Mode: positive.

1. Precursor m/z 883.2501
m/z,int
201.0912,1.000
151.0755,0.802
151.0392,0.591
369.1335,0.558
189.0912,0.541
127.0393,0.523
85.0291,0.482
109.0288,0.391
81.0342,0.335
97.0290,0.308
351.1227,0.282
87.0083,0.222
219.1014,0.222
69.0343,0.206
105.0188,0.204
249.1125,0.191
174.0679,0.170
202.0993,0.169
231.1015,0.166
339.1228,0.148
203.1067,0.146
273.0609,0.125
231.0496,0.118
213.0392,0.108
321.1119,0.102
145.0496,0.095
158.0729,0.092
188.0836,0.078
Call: By mass alone: 127.0393 C6H7O3+, 109.0288 C6H5O2+, 105.0188 C3H5O4+, 97.0290 C5H5O2+, 87.0083 C3H3O3+, 85.0291 C4H5O2+, 81.0342 C5H5O+. CE 27.5.

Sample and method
Organism listed for the study: Zanthoxylum armatum
MS platform: Q Exactive
Dataset: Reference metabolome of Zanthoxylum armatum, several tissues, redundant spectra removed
